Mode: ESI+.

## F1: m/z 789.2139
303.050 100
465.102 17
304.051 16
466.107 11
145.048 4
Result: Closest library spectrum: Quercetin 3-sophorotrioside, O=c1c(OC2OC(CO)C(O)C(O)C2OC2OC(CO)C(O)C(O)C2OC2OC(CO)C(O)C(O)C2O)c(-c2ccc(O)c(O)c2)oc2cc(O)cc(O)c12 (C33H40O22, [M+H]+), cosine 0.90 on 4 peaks; too weak to name it. RT = 2.3 min

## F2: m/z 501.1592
177.054 100 C10H9O3+
145.027 24 C9H5O2+
178.056 11
127.038 5 C6H7O3+
117.032 5 C8H5O+
146.030 5
Result: Ion C22H29O13+, likely [M+H-H2O]+ of C22H30O14; structure open. Likely class: Cinnamic acids and derivatives. Estimated probability 0.88. RT = 4.3 min.
Candidates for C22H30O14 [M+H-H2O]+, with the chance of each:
  Sibiricose A5, COc1cc(C=CC(=O)OC2C(O)C(CO)OC2(CO)OC2OC(CO)C(O)C(O)C2O)ccc1O (0.08)
  Arillatose B, COc1cc(C=CC(=O)OCC2OC(OC3(CO)OC(CO)C(O)C3O)C(O)C(O)C2O)ccc1O (0.06)
  none of these (0.86)

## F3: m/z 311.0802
156.075 100 C6H10N3O2+ (C6H5NO2S lost)
108.044 46 C6H6NO+
156.011 33 C6H6NO2S+ (C6H9N3O2 lost)
154.060 15 C6H8N3O2+ (C6H7NO2S lost)
311.078 12 C12H15N4O4S+ precursor
245.102 9 C12H13N4O2+ (H2O2S lost)
157.079 8
218.021 8 C6H8N3O4S+ (C6H7N lost)
141.051 8
92.048 8 C6H6N+
173.058 7
157.047 6
127.048 6 C5H7N2O2+ (C7H8N2O2S lost)
230.077 5
155.069 5 C8H11O3+ (C4H4N4OS lost)
109.046 3
110.059 3
65.041 2
124.049 2
140.042 2
157.011 2
93.052 2
Result: [M+H]+ of C12H14N4O4S, probably Sulfadimethoxine, COc1cc(NS(=O)(=O)c2ccc(N)cc2)nc(OC)n1. Likely class: Benzene and substituted derivatives. Estimated probability 0.79. RT = 4.4 min.
Candidates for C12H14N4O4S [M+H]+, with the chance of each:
  Sulfadimethoxine, COc1cc(NS(=O)(=O)c2ccc(N)cc2)nc(OC)n1 (0.79)
  sulphamoprine, COc1cc(OC)nc(NS(=O)(=O)c2ccc(N)cc2)n1 (0.09)
  Sulfadoxine, COc1ncnc(NS(=O)(=O)c2ccc(N)cc2)c1OC (0.05)
  none of these (0.07)

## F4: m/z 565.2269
177.053 100 C10H9O3+
145.027 14 C9H5O2+
178.055 13
339.106 8 C16H19O8+
321.095 8 C16H17O7+
195.066 5 C10H11O4+
179.059 2
340.113 2
207.063 2
146.030 2
117.030 2
Result: Ion C28H37O12+, likely [M+H]+ of C28H36O12; structure open. Estimated probability 0.81. RT = 4.5 min.
Candidates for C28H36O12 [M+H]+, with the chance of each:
  COc1cc(C=CC(=O)OCC2OC(OCCC=CCC3C(=O)CCC3CC(=O)O)C(O)C(O)C2O)ccc1O (0.48)
  none of these (0.52)

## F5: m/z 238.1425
178.122 100 C11H16NO+ (C2H4O2 lost)
136.111 34 C9H14N+ (C4H6O3 lost)
148.074 21 C9H10NO+ (C4H10O2 lost)
179.125 12
150.127 8 C10H16N+ (C3H4O3 lost)
238.145 8 C13H20NO3+ precursor
119.083 7
109.065 6 C7H9O+ (C6H11NO2 lost)
121.089 6
162.088 5
149.078 4
137.114 3
137.094 3
122.090 2
196.130 2
91.054 2
180.124 2
Result: Ion C13H20NO3+, likely [M+H]+ of C13H19NO3; structure open. Estimated probability 0.84. RT = 5.5 min

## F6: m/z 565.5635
282.278 100 C18H36NO+
310.309 97 C20H40NO+
299.303 24 C18H39N2O+
327.335 24 C20H43N2O+
311.313 23
283.282 14
281.293 8 C18H37N2+
565.566 7 C36H73N2O2+ precursor
300.310 7
309.322 6 C20H41N2+
312.318 4
Result: Tentatively N-[2-(hexadecanoylamino)ethyl]octadecanamide, CCCCCCCCCCCCCCCCCC(=O)NCCNC(=O)CCCCCCCCCCCCCCC or a related isomer (C36H72N2O2, [M+H]+). Likely class: Fatty Acyls. Estimated probability 0.52. RT = 9.0 min.
Candidates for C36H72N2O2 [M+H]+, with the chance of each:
  N-[2-(hexadecanoylamino)ethyl]octadecanamide, CCCCCCCCCCCCCCCCCC(=O)NCCNC(=O)CCCCCCCCCCCCCCC (0.43)
  none of these (0.57)

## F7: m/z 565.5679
282.278 100 C18H36NO+
310.309 74 C20H40NO+
299.305 23 C18H39N2O+
311.312 19
327.337 18 C20H43N2O+
309.324 18 C20H41N2+
281.293 16 C18H37N2+
283.279 11
565.568 10 C36H73N2O2+ precursor
328.338 7
300.309 5
Result: Tentatively N-[2-(hexadecanoylamino)ethyl]octadecanamide, CCCCCCCCCCCCCCCCCC(=O)NCCNC(=O)CCCCCCCCCCCCCCC or a related isomer (C36H72N2O2, [M+H]+). Likely class: Fatty Acyls. Estimated probability 0.52. RT = 9.1 min.
Candidates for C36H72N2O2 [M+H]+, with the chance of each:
  N-[2-(hexadecanoylamino)ethyl]octadecanamide, CCCCCCCCCCCCCCCCCC(=O)NCCNC(=O)CCCCCCCCCCCCCCC (0.43)
  none of these (0.57)

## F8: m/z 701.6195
384.325 100 C26H42NO+
401.351 38 C26H45N2O+
385.328 26
665.599 21 C44H77N2O2+ (2 H2O lost)
666.599 11
355.299 10 C25H39O+
402.353 10
105.070 4
367.298 3
131.084 3
386.328 3
356.302 3
145.099 3
187.145 2
122.096 2
667.612 2
143.085 1
117.068 1
403.350 1
272.205 1
173.131 1
Result: Tentative composition C44H81N2O4+. Likely class: Fatty Acyls. Estimated probability 0.67. RT = 9.6 min.
Candidates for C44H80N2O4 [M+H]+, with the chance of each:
  CCCCCCC(O)CCCCCCCCCCC(=O)NCc1cccc(CNC(=O)CCCCCCCCCCC(O)CCCCCC)c1 (0.28)
  CCCCCCC(O)CCCCCCCCCCC(=O)NCc1ccc(CNC(=O)CCCCCCCCCCC(O)CCCCCC)cc1 (0.17)
  CCCCCCCC(O)CCCCCCCCCC(=O)NCc1cccc(CNC(=O)CCCCCCCCCC(O)CCCCCCC)c1 (0.03)
  none of these (0.52)

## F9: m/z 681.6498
381.383 100 C24H49N2O+
645.629 69 C42H81N2O2+ (2 H2O lost)
382.387 29
646.633 27
364.356 18 C24H46NO+
647.637 8
663.638 7 C42H83N2O3+ (H2O lost)
100.111 7 C6H14N+
365.358 5
383.391 4
681.650 3 C42H85N2O4+ precursor
664.643 3
117.134 2
627.624 1
101.113 1
Result: Tentatively CCCCCCC(O)CCCCCCCCCCC(=O)NCCCCCCNC(=O)CCCCCCCCCCC(O)CCCCCC or a related isomer (C42H84N2O4, [M+H]+). Likely class: Fatty Acyls. Estimated probability 0.51. RT = 9.7 min.
Candidates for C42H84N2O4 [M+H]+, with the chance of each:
  CCCCCCC(O)CCCCCCCCCCC(=O)NCCCCCCNC(=O)CCCCCCCCCCC(O)CCCCCC (0.51)
  CCCCCCCCC(O)CCCCCCCCC(=O)NCCCCCCNC(=O)CCCCCCCCC(O)CCCCCCCC (0.04)
  none of these (0.45)

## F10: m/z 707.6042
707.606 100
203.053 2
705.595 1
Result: Tentative composition C44H84ClN2S+. This scan alone may not settle the call. Estimated probability 0.71. RT = 11.1 min

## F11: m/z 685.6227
386.341 100 C26H44NO+
384.323 59 C26H42NO+
387.343 29
401.352 21 C26H45N2O+
403.366 20 C26H47N2O+
667.615 20 C44H79N2O2+ (H2O lost)
385.329 18
668.614 11
355.296 8
105.070 7 C8H9+
404.369 7
402.353 5
131.084 5 C10H11+
356.302 3
367.296 3
388.345 2
190.900 2
300.233 2
683.436 2
106.072 2
159.116 2
286.214 2
669.635 2
123.038 2
Result: Tentative composition C44H81N2O3+. Estimated probability 0.59. RT = 11.1 min.
Candidates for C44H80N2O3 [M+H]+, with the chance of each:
  CCCCCCCCCCCCCCCCCC(=O)NCc1cccc(CNC(=O)CCCCCCCCCCC(O)CCCCCC)c1 (0.26)
  none of these (0.74)

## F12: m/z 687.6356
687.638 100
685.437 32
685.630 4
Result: Ion formula C42H84N2NaO3+; adduct and structure open. Another ion of the same compound would help confirm this. RT = 11.4 min

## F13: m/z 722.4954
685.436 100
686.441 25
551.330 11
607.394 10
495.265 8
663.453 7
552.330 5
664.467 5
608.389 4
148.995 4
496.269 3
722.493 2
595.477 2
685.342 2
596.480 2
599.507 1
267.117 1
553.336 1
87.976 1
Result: Tentative formulas, best first: C37H73NO10P+ (score 0.10, explains 69%). RT = 11.8 min

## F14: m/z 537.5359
282.278 100 C18H36NO+
299.304 23 C18H39N2O+
283.281 19
281.293 16 C18H37N2+
537.533 3 C34H69N2O2+ precursor
300.306 3
284.285 2
310.312 1
Result: Tentatively N-[2-(hexadecanoylamino)ethyl]hexadecanamide, CCCCCCCCCCCCCCCC(=O)NCCNC(=O)CCCCCCCCCCCCCCC or a related isomer (C34H68N2O2, [M+H]+). Likely class: Fatty Acyls. Estimated probability 0.68. RT = 12.0 min.
Candidates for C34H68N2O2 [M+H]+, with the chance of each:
  N-[2-(hexadecanoylamino)ethyl]hexadecanamide, CCCCCCCCCCCCCCCC(=O)NCCNC(=O)CCCCCCCCCCCCCCC (0.68)
  none of these (0.32)

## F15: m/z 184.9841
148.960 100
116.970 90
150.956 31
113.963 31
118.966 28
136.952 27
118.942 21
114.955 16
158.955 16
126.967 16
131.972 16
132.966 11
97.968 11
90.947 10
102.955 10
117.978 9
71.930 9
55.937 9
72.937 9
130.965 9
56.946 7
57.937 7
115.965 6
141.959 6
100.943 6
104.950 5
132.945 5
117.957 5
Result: Reads as inorganic or metal-containing ion. Estimated probability 0.80. RT = 13.3 min

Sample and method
Source given for the study: food metagenome
Instrument: maXis
Study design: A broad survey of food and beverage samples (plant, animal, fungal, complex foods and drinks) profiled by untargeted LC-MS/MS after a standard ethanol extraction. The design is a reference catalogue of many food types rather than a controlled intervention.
Run details: method: C18 reverse phase UHPLC, ESI positive, Bruker maXis impact HD; setting: solid material, frozen; extract: ethanol-water (19:1); material: Mushrooms_cooked_from_fresh_NS_as_to_fat_added_in_cooking; food category: food_source_plant
Title: GFOP - Food - Beverage - Data set 1
